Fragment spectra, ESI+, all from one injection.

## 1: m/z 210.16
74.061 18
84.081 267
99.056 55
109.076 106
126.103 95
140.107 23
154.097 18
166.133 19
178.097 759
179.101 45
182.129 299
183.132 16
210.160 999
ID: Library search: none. No confident formula. By mass alone: 109.076 C6H9N2+, 99.056 C4H7N2O+, 84.081 C5H10N+. Often a marker: 84.081 (lysine or pipecolate immonium); isomers are possible. Retention 1.2 min.

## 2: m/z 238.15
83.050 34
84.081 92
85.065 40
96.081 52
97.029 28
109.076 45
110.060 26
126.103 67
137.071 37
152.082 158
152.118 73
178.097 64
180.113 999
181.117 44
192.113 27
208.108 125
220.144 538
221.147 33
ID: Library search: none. No confident formula. Retention 1.4 min.

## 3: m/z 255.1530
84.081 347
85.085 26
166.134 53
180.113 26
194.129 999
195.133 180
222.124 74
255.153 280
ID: Ion formula probably C12H20N3O3+. What was isolated is the M+1 isotope of that ion. (p = 0.84). Retention 1.5 min.

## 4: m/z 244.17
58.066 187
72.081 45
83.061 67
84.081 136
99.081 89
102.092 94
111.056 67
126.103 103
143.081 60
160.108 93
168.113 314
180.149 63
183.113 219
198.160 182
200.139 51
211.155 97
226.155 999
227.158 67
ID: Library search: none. No confident formula. By mass alone: 99.081 C6H11O+, 84.081 C5H10N+, 58.066 C3H8N+. Retention 1.2 min.

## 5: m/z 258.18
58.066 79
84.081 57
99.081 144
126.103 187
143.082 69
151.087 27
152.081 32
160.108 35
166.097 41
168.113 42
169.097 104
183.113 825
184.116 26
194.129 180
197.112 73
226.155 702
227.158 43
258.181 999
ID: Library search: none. No confident formula. By mass alone: 169.097 C8H13N2O2+, 168.113 C8H14N3O+, 143.082 C6H11N2O2+, 99.081 C6H11O+, 84.081 C5H10N+, 58.066 C3H8N+. Retention 1.4 min.

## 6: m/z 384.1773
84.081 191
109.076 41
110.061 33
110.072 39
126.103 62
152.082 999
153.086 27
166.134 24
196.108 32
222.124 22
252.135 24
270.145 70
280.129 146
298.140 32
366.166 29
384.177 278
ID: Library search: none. No confident formula. By mass alone: 152.082 C7H10N3O+, 84.081 C5H10N+. Often a marker: 84.081 (lysine or pipecolate immonium); isomers are possible. Retention 1.5 min.

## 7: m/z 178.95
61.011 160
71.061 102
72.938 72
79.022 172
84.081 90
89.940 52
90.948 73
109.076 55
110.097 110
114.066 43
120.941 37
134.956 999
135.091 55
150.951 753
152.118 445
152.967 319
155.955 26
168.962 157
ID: Likely inorganic or metal-containing ion. (p = 0.80). Retention 1.0 min.

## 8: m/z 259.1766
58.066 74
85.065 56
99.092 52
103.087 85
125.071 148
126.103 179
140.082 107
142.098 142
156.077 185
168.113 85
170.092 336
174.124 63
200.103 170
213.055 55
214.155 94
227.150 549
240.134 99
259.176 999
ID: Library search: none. No confident formula. By mass alone: 174.124 C7H16N3O2+, 170.092 C7H12N3O2+, 168.113 C8H14N3O+, 156.077 C6H10N3O2+, 142.098 C6H12N3O+, 140.082 C6H10N3O+, 125.071 C6H9N2O+, 103.087 C4H11N2O+, 99.092 C5H11N2+, 85.065 C5H9O+, 58.066 C3H8N+. Retention 1.1 min.

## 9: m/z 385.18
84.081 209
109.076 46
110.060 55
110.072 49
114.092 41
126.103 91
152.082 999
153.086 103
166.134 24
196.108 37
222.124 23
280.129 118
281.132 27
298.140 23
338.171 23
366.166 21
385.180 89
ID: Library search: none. No confident formula. By mass alone: 152.082 C7H10N3O+, 110.060 C6H8NO+, 84.081 C5H10N+. Often a marker: 84.081 (lysine or pipecolate immonium); isomers are possible. Retention 1.5 min.

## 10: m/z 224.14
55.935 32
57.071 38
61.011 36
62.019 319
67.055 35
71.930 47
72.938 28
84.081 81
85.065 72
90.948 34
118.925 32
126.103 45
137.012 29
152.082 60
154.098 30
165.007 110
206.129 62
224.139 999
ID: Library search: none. No confident formula. By mass alone: 154.098 C7H12N3O+, 152.082 C7H10N3O+, 85.065 C5H9O+, 84.081 C5H10N+, 67.055 C5H7+, 57.071 C4H9+. Often a marker: 84.081 (lysine or pipecolate immonium); isomers are possible. Retention 1.1 min.

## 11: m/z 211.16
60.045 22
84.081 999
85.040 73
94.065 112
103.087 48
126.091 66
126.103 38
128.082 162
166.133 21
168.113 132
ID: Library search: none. No confident formula. Retention 1.2 min.

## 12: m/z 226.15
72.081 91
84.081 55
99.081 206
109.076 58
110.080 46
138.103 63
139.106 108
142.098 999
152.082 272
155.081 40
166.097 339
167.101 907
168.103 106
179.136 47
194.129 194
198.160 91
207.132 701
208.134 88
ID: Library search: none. No confident formula. Retention 1.2 min.

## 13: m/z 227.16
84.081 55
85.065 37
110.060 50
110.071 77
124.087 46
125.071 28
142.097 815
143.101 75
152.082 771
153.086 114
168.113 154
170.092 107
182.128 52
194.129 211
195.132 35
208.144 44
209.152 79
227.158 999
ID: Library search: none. No confident formula. By mass alone: 168.113 C8H14N3O+, 152.082 C7H10N3O+, 142.097 C6H12N3O+, 124.087 C6H10N3+, 110.071 C5H8N3+, 84.081 C5H10N+. Retention 1.2 min.

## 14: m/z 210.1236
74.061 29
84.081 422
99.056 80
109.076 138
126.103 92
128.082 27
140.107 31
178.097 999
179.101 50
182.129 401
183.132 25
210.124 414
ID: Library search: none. No confident formula. By mass alone: 109.076 C6H9N2+, 99.056 C4H7N2O+, 84.081 C5H10N+. Often a marker: 84.081 (lysine or pipecolate immonium); isomers are possible. Retention 1.2 min.

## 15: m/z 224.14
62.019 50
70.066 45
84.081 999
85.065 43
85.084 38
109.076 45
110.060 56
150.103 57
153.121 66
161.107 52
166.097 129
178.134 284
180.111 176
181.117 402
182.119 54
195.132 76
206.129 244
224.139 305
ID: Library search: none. No confident formula. By mass alone: 166.097 C8H12N3O+, 161.107 C10H13N2+, 150.103 C8H12N3+, 110.060 C6H8NO+, 84.081 C5H10N+. Often a marker: 84.081 (lysine or pipecolate immonium); isomers are possible. Retention 1.5 min.

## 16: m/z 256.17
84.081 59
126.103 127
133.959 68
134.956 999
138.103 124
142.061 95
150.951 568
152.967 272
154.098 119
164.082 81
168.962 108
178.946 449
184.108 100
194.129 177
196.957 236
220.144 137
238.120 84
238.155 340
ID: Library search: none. No confident formula. By mass alone: 84.081 C5H10N+. Retention 1.0 min.

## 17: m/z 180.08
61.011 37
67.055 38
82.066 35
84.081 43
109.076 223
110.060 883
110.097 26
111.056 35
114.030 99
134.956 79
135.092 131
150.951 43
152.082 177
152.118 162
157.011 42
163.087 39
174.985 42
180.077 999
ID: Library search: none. No confident formula. Retention 1.4 min.

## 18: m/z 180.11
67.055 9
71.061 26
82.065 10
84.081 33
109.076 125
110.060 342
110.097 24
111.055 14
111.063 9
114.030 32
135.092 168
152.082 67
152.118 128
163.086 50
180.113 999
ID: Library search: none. No confident formula. By mass alone: 110.097 C7H12N+, 84.081 C5H10N+, 71.061 C3H7N2+. Retention 1.3 min.

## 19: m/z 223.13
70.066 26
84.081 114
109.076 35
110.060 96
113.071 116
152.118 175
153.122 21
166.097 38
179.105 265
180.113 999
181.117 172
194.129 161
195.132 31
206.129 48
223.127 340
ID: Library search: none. No confident formula. By mass alone: 152.118 C8H14N3+, 84.081 C5H10N+. Retention 1.5 min.

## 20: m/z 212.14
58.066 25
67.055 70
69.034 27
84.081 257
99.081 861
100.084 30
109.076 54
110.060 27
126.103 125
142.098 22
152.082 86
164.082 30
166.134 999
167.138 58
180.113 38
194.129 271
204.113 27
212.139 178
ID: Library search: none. No confident formula. By mass alone: 166.134 C9H16N3+, 152.082 C7H10N3O+, 109.076 C6H9N2+, 99.081 C6H11O+, 84.081 C5H10N+, 67.055 C5H7+. Often a marker: 84.081 (lysine or pipecolate immonium); isomers are possible. Retention 1.6 min.

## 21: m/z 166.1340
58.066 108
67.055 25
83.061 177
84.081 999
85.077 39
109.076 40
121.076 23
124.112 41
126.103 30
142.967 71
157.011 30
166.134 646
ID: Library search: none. No confident formula. By mass alone: 84.081 C5H10N+, 83.061 C4H7N2+, 58.066 C3H8N+. Often a marker: 84.081 (lysine or pipecolate immonium); isomers are possible. Retention 1.5 min.

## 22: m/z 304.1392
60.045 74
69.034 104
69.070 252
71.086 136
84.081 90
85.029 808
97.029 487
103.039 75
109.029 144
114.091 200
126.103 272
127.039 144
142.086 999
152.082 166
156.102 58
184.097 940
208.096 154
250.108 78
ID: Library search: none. No confident formula. By mass alone: 152.082 C7H10N3O+, 142.086 C7H12NO2+, 127.039 C6H7O3+, 114.091 C6H12NO+, 109.029 C6H5O2+, 103.039 C4H7O3+, 97.029 C5H5O2+, 85.029 C4H5O2+, 84.081 C5H10N+, 71.086 C5H11+, 69.070 C5H9+, 69.034 C4H5O+, 60.045 C2H6NO+. Retention 1.4 min.

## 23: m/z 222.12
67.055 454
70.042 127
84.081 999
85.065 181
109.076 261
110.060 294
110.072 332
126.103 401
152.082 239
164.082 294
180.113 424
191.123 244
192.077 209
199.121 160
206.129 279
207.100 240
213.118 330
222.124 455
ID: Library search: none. No confident formula. By mass alone: 110.072 C5H8N3+, 110.060 C6H8NO+, 109.076 C6H9N2+, 85.065 C5H9O+, 84.081 C5H10N+, 67.055 C5H7+. Often a marker: 110.072 (histidine immonium), 84.081 (lysine or pipecolate immonium); isomers are possible. Retention 1.3 min.

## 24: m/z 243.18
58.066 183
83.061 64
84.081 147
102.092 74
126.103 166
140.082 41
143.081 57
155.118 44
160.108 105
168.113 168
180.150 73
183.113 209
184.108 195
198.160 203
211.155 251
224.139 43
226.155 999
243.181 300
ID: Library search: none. No confident formula. By mass alone: 168.113 C8H14N3O+, 160.108 C6H14N3O2+, 143.081 C6H11N2O2+, 102.092 C5H12NO+, 58.066 C3H8N+. Retention 1.3 min.

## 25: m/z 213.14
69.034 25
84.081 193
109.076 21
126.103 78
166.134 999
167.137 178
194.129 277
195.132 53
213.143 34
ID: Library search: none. No confident formula. Retention 1.4 min.

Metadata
Organism or sample type: Euphorbiaceae
Mass spectrometer: Q-Exactive Plus
Preparation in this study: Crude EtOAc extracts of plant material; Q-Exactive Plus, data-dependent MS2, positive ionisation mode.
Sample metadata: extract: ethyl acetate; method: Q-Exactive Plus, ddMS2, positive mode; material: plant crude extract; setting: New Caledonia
Study: New Caledonian Euphorbiaceae part1
